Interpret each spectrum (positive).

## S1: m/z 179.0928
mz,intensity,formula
81.045,45,C4H5N2+
95.060,232,C5H7N2+
96.056,52,C4H6N3+
97.040,26,
97.076,38,
110.071,116,C5H8N3+
112.087,44,C5H10N3+
120.056,56,C6H6N3+
122.071,49,C6H8N3+
136.087,104,C7H10N3+
137.082,999,C6H9N4+
138.066,32,
138.086,81,
138.102,58,
139.098,39,
161.060,44,
161.082,48,C8H9N4+
179.093,184,precursor
Call: C8H11N4O+; most likely C8H10N4O as [M+H]+. No structure assigned. Eluted at 9.1 min.

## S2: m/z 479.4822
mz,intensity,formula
81.070,770,C6H9+
83.086,913,C6H11+
85.101,728,C6H13+
95.085,759,C7H11+
97.101,824,C7H13+
107.085,495,C8H11+
109.101,589,C8H13+
121.101,768,
125.096,453,C8H13O+
135.117,999,
139.112,494,C9H15O+
149.132,778,C11H17+
153.127,425,C10H17O+
163.148,491,C12H19+
191.179,739,C14H23+
209.190,550,C14H25O+
219.211,996,C16H27+
237.221,928,C16H29O+
Call: C32H63O2+; most likely C32H62O2 as [M+H]+. No structure assigned. Likely class: Fatty Acyls. Eluted at 9.1 min.
Ranked candidates for C32H62O2 [M+H]+: 1-O-hexadecyl (9Z)-hexadecenoate, CCCCCCC=CCCCCCCCC(=O)OCCCCCCCCCCCCCCCC (30%) | 13-methylpentadecyl (Z)-hexadec-9-enoate, CCCCCCC=CCCCCCCCC(=O)OCCCCCCCCCCCCC(C)CC (5%) | none of these (65%)

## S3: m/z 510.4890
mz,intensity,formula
81.070,161,C6H9+
83.086,96,C6H11+
95.086,181,C7H11+
97.101,74,C7H13+
107.086,89,C8H11+
109.101,123,C8H13+
121.101,85,
135.118,77,
228.232,164,C14H30NO+
256.263,133,C16H34NO+
264.268,126,C18H34N+
266.284,115,C18H36N+
278.284,86,C19H36N+
282.278,195,C18H36NO+
284.294,165,C18H38NO+
474.468,65,C32H60NO+
492.478,999,C32H62NO2+
493.480,461,
Call: C32H64NO3+; most likely C32H63NO3 as [M+H]+. No structure assigned. Eluted at 9.1 min.

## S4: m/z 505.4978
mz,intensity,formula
81.070,483,C6H9+
83.086,915,C6H11+
85.101,309,C6H13+
95.085,537,C7H11+
97.101,980,C7H13+
107.085,281,C8H11+
109.101,459,C8H13+
111.117,518,C8H15+
121.101,513,
125.096,241,C8H13O+
135.117,666,
139.112,285,C9H15O+
149.132,349,C11H17+
191.179,999,C14H23+
209.190,772,C14H25O+
219.211,248,C16H27+
227.201,260,C14H27O2+
447.347,250,
Call: C34H65O2+; most likely C34H64O2 as [M+H]+. No structure assigned. Likely class: Fatty Acyls. Eluted at 9.2 min.
Ranked candidates for C34H64O2 [M+H]+: [(Z)-icos-8-enyl] (Z)-tetradec-6-enoate, CCCCCCCC=CCCCCC(=O)OCCCCCCCC=CCCCCCCCCCCC (30%) | none of these (70%)

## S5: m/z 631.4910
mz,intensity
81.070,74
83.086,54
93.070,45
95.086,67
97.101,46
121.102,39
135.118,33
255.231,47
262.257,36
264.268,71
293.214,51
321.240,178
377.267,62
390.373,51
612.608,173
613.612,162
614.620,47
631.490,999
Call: The ion is C37H68NaO6+. This scan alone may not settle the call. Eluted at 9.2 min.

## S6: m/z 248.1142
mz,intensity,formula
81.070,56,C6H9+
95.060,65,C5H7N2+
95.086,65,C7H11+
110.071,35,
120.055,63,C6H6N3+
124.087,45,C6H10N3+
137.082,595,C6H9N4+
138.086,44,
161.082,999,C8H9N4+
162.086,88,
165.077,89,C7H9N4O+
179.093,817,C8H11N4O+
180.097,84,
202.109,78,C10H12N5+
207.088,116,C9H11N4O2+
220.119,312,C10H14N5O+
221.123,37,
232.075,54,
Call: Tentative composition C11H14N5O2+. Eluted at 9.2 min.

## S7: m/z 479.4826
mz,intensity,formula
81.070,655,C6H9+
83.086,747,C6H11+
85.101,555,C6H13+
95.085,657,C7H11+
97.101,697,C7H13+
107.085,433,C8H11+
109.101,536,C8H13+
121.101,733,
125.096,380,C8H13O+
135.117,903,
139.112,427,C9H15O+
149.132,712,C11H17+
153.127,392,C10H17O+
163.148,426,C12H19+
191.179,565,C14H23+
209.190,380,C14H25O+
219.211,999,C16H27+
237.221,780,C16H29O+
Call: C32H63O2+; most likely C32H62O2 as [M+H]+. No structure assigned. Likely class: Fatty Acyls. Eluted at 9.2 min.
Ranked candidates for C32H62O2 [M+H]+: 1-O-hexadecyl (9Z)-hexadecenoate, CCCCCCC=CCCCCCCCC(=O)OCCCCCCCCCCCCCCCC (30%) | 13-methylpentadecyl (Z)-hexadec-9-enoate, CCCCCCC=CCCCCCCCC(=O)OCCCCCCCCCCCCC(C)CC (5%) | none of these (65%)

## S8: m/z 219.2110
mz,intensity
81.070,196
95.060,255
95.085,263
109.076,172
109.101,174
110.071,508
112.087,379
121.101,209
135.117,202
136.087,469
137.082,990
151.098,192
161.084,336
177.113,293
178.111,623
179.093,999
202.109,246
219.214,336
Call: Tentative composition C16H27+. Some main peaks are unassigned, so the spectrum may be mixed. Eluted at 9.3 min.

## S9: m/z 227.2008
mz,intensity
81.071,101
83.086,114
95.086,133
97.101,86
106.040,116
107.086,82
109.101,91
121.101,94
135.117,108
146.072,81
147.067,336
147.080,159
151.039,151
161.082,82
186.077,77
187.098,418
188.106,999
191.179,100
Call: The ion is C14H27O2+. Some main peaks are unassigned, so the spectrum may be mixed. Eluted at 9.3 min.

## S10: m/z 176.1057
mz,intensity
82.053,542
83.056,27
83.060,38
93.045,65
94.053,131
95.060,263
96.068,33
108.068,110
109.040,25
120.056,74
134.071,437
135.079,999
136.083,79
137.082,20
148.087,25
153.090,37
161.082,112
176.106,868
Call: Tentative composition C11H14NO+. This spectrum alone may not be enough to confirm it. Eluted at 9.3 min.

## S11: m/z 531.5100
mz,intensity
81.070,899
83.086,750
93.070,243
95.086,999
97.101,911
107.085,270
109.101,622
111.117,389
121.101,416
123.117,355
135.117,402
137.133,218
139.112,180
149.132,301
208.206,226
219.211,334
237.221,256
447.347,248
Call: Low-mass fragments fit 149.132 C11H17+, 137.133 C10H17+, 111.117 C8H15+, 109.101 C8H13+, 107.085 C8H11+, 97.101 C7H13+, 95.086 C7H11+, 93.070 C7H9+, 83.086 C6H11+, 81.070 C6H9+. Tentative formulas, best first: C31H67N2O4+ (96% of fragment height). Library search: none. Eluted at 9.3 min.

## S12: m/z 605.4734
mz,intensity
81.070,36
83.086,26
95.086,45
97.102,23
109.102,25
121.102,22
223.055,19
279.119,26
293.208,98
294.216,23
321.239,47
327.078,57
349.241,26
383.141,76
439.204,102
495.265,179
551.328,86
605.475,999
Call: Tentative composition C35H66NaO6+. This scan alone may not settle the call. Eluted at 9.3 min.

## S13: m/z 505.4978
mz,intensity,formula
81.070,497,C6H9+
83.086,845,C6H11+
85.101,283,C6H13+
95.085,490,C7H11+
97.101,999,C7H13+
107.085,232,C8H11+
109.101,357,C8H13+
111.117,465,C8H15+
121.101,428,
135.117,526,
139.112,235,C9H15O+
149.132,310,C11H17+
191.179,639,C14H23+
209.190,550,C14H25O+
219.211,324,C16H27+
227.200,217,C14H27O2+
237.221,312,C16H29O+
447.346,214,
Call: C34H65O2+; most likely C34H64O2 as [M+H]+. No structure assigned. Likely class: Fatty Acyls. Eluted at 9.3 min.
Ranked candidates for C34H64O2 [M+H]+: [(Z)-icos-8-enyl] (Z)-tetradec-6-enoate, CCCCCCCC=CCCCCC(=O)OCCCCCCCC=CCCCCCCCCCCC (30%) | none of these (70%)

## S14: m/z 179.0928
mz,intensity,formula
81.045,54,C4H5N2+
95.060,229,C5H7N2+
96.055,56,C4H6N3+
97.040,32,
97.076,48,C5H9N2+
110.071,120,C5H8N3+
112.087,51,C5H10N3+
120.056,67,C6H6N3+
122.071,63,C6H8N3+
136.087,124,C7H10N3+
137.082,999,C6H9N4+
138.085,73,
138.102,70,
139.098,50,
161.060,40,
161.082,60,C8H9N4+
162.102,32,
179.093,187,precursor
Call: C8H11N4O+; most likely C8H10N4O as [M+H]+. No structure assigned. Eluted at 9.3 min.

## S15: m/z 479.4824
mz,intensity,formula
81.070,552,C6H9+
83.086,665,C6H11+
85.101,589,C6H13+
95.085,632,C7H11+
97.101,576,C7H13+
107.085,405,C8H11+
109.101,453,C8H13+
121.101,612,
125.096,360,C8H13O+
135.117,815,
139.112,431,C9H15O+
149.132,656,C11H17+
153.127,345,C10H17O+
163.148,402,C12H19+
191.179,475,C14H23+
209.190,363,C14H25O+
219.211,999,C16H27+
237.221,874,C16H29O+
Call: C32H63O2+; most likely C32H62O2 as [M+H]+. No structure assigned. Likely class: Fatty Acyls. Eluted at 9.3 min.
Ranked candidates for C32H62O2 [M+H]+: 1-O-hexadecyl (9Z)-hexadecenoate, CCCCCCC=CCCCCCCCC(=O)OCCCCCCCCCCCCCCCC (30%) | 13-methylpentadecyl (Z)-hexadec-9-enoate, CCCCCCC=CCCCCCCCC(=O)OCCCCCCCCCCCCC(C)CC (5%) | none of these (65%)

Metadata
Organisms in the study include: Homo sapiens, Propionibacterium acnes
MS platform: Q Exactive
Preparation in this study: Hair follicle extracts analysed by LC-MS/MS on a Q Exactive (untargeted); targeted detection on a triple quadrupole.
Data set: hair follicles propimycin detection
Accession: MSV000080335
